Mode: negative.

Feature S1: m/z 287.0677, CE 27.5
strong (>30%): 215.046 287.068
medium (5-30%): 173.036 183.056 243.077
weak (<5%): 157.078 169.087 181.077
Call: Tentative composition C14H11N2O5-. (p = 0.77).
Annotated peaks: 287.068 C14H11N2O5- (precursor) | 243.077 C13H11N2O3- (CO2 lost) | 215.046 C11H7N2O3- (C3H4O2 lost) | 183.056 C11H7N2O- | 181.077 C12H9N2- | 173.036 C9H5N2O2- | 157.078 C10H9N2-

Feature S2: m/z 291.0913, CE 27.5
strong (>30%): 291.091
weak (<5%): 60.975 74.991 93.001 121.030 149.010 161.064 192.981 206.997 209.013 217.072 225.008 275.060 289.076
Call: Ranked ion formulas (unconfirmed): C12H19O6S- (score 0.76, explains 87%). If right, neutral C12H20O6S, [M-H]-. If C12H19O6S-: fragment formulas: 275.060 C11H15O6S-, 217.072 C9H13O6-, 209.013 C6H9O6S-, 206.997 C6H7O6S-, 192.981 C5H5O6S-, 161.064 C7H13O2S-, 149.010 C4H5O6-, 121.030 C7H5O2-, 93.001 C2H5O2S-, 74.991 C2H3OS-, 60.975 CHOS-.

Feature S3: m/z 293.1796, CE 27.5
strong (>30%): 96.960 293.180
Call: Tentatively Myristyl sulfate, CCCCCCCCCCCCCCOS(=O)(=O)O or a related isomer (C14H30O4S, [M-H]-). Class: Organic sulfuric acids and derivatives. (p = 0.53).
Annotated peaks: 293.180 C14H29O4S- (precursor) | 96.960 HO4S-
Candidates for C14H30O4S [M-H]-, with the chance of each: Myristyl sulfate, CCCCCCCCCCCCCCOS(=O)(=O)O (53%) | sodium-tetradecyl-sulfate, CCCCC(CC)CCC(CC(C)C)OS(=O)(=O)O (24%) | 7-methyltridecyl hydrogen sulfate, CCCCCCC(C)CCCCCCOS(=O)(=O)O (6%) | other (17%)

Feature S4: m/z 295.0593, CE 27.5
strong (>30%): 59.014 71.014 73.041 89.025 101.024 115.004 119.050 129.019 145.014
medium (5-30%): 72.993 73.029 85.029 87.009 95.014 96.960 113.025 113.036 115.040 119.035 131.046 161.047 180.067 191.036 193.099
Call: Low-mass fragments fit 119.035 C4H7O4-, 115.040 C5H7O3-, 115.004 C4H3O4-, 113.036 C4H5N2O2-, 113.025 C5H5O3-, 101.024 C4H5O3-, 95.014 C5H3O2-, 89.025 C3H5O3-, 87.009 C3H3O3-, 85.029 C4H5O2-, 73.041 C2H5N2O-, 73.029 C3H5O2-, 72.993 C2HO3-, 71.014 C3H3O2-, 59.014 C2H3O2-.

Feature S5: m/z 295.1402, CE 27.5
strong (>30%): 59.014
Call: C12H23O8-; most likely C10H20O6 as [M+CH3COO]-. No structure assigned. (p = 0.84).
Annotated peaks: 59.014 C2H3O2-

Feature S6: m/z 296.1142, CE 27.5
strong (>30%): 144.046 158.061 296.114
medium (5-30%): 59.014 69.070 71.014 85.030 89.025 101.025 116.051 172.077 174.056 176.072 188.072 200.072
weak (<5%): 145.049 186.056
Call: C14H18NO6-; most likely C14H19NO6 as [M-H]-. No structure assigned. (p = 0.85).
Annotated peaks: 296.114 C14H18NO6- (precursor) | 200.072 C12H10NO2- (C2H8O4 lost) | 188.072 C11H10NO2- | 186.056 C11H8NO2- | 176.072 C10H10NO2- | 174.056 C10H8NO2- | 172.077 C11H10NO- | 158.061 C10H8NO- | 144.046 C9H6NO- | 116.051 C8H6N- | 101.025 C4H5O3- | 89.025 C3H5O3- | 85.030 C4H5O2- | 71.014 C3H3O2- | 59.014 C2H3O2-

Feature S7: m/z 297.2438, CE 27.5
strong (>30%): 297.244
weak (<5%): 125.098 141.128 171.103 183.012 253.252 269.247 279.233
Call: Ion formula C18H33O3-; adduct and structure open.

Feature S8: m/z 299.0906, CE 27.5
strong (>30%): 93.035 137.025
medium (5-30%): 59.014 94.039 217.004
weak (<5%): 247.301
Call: Low-mass fragments fit 93.035 C6H5O-, 59.014 C2H3O2-.

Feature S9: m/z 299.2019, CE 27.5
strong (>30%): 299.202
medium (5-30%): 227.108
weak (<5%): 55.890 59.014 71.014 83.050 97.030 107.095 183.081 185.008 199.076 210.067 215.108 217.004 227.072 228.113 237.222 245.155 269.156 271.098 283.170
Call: Tentatively Sugiol, CC(C)c1cc2c(cc1O)C1(C)CCCC(C)(C)C1CC2=O or a related isomer (C20H28O2, [M-H]-). (p = 0.53).
Annotated peaks: 299.202 C20H27O2- (precursor) | 283.170 C19H23O2- (CH4 lost) | 269.156 C18H21O2- (C2H6 lost) | 245.155 C16H21O2- (C4H6 lost) | 227.108 C15H15O2- (C5H12 lost) | 215.108 C14H15O2- (C6H12 lost) | 199.076 C13H11O2- | 183.081 C13H11O- | 97.030 C5H5O2- | 83.050 C5H7O- | 71.014 C3H3O2- | 59.014 C2H3O2-
Candidates for C20H28O2 [M-H]-, with the chance of each: Sugiol, CC(C)c1cc2c(cc1O)C1(C)CCCC(C)(C)C1CC2=O (38%) | CC(C)c1cc(O)c2c(c1)C(=O)CC1C(C)(C)CCCC21C (9%) | CC(C)c1ccc2c(c1O)C(=O)CC1C(C)(C)CCCC21C (7%) | CC(C)c1cc2c(cc1O)C(=O)CC1C(C)(C)CCCC21C (7%) | 7-Oxototarol, CC(C)c1c(O)ccc2c1C(=O)CC1C(C)(C)CCCC21C (5%) | other (34%)

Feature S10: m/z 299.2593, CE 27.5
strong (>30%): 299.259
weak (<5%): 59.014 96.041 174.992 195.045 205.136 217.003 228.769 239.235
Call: Tentative composition C18H35O3-.

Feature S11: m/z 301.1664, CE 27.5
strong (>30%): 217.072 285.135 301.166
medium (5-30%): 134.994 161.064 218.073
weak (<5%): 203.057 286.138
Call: Ranked ion formulas (unconfirmed): C15H25O6- (score 0.65, explains 64%). If right, neutral C15H26O6, [M-H]-. If C15H25O6-: peaks explained: 285.135 C14H21O6-, 217.072 C9H13O6-, 203.057 C8H11O6-, 134.994 C3H3O6-.

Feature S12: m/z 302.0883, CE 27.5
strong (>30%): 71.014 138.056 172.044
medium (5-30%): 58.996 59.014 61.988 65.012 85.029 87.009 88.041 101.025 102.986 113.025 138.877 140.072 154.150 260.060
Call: Tentative composition C12H16NO8-. (p = 0.81).
Annotated peaks: 140.072 C7H10NO2- | 138.056 C7H8NO2- | 113.025 C5H5O3- | 101.025 C4H5O3- | 88.041 C3H6NO2- | 87.009 C3H3O3- | 85.029 C4H5O2- | 71.014 C3H3O2- | 59.014 C2H3O2-

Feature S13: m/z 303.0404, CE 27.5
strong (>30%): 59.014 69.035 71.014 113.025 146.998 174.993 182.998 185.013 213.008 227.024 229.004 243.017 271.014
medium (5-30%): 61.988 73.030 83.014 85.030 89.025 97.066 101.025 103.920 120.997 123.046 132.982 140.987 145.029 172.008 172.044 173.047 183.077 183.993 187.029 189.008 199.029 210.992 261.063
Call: Neutral losses: C6H10O5 to 140.987. Low-mass fragments fit 123.046 C7H7O2-, 113.025 C5H5O3-, 101.025 C4H5O3-, 97.066 C6H9O-, 89.025 C3H5O3-, 85.030 C4H5O2-, 83.014 C4H3O2-, 73.030 C3H5O2-, 71.014 C3H3O2-, 69.035 C4H5O-, 59.014 C2H3O2-.

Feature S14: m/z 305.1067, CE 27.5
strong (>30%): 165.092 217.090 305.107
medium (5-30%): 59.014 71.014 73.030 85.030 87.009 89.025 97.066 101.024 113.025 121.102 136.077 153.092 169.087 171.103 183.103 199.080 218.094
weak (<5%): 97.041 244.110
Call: Ranked ion formulas (unconfirmed): C13H21O6S- (score 0.56, explains 91%). If right, neutral C13H22O6S, [M-H]-. If C13H21O6S-: assigned ions: 217.090 C10H17O3S-, 199.080 C10H15O2S-, 183.103 C10H15O3-, 171.103 C9H15O3-, 169.087 C9H13O3-, 165.092 C10H13O2-, 153.092 C9H13O2-, 121.102 C9H13-, 113.025 C5H5O3-, 101.024 C4H5O3-, 97.066 C6H9O-, 89.025 C3H5O3-, 87.009 C3H3O3-, 85.030 C4H5O2-, 73.030 C3H5O2-, 71.014 C3H3O2-, 59.014 C2H3O2-.

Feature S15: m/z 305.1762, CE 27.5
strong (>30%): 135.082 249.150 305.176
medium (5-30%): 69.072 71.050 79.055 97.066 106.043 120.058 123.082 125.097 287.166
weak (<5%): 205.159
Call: Tentatively the lipid FA 18:5;O2 (C18H26O4, [M-H]-). (p = 0.51).
Annotated peaks: 305.176 C18H25O4- (precursor) | 287.166 C18H23O3- (H2O lost) | 249.150 C15H21O3- (C3H4O lost) | 135.082 C9H11O- | 125.097 C8H13O- | 123.082 C8H11O- | 106.043 C7H6O-• | 97.066 C6H9O- | 79.055 C6H7- | 71.050 C4H7O-

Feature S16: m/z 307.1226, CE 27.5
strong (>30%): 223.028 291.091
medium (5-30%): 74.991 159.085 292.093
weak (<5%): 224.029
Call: Ranked ion formulas (unconfirmed): C13H23O6S- (score 0.73, explains 81%). If right, neutral C13H24O6S, [M-H]-. If C13H23O6S-: main product ions: 291.091 C12H19O6S-, 223.028 C7H11O6S-, 159.085 C8H15OS-, 74.991 C2H3OS-.

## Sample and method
Source given for the study: Lygodium japonicum
Instrument: Q Exactive
Dataset: Reference metabolome of Lygodium japonicum, several tissues, redundant spectra removed
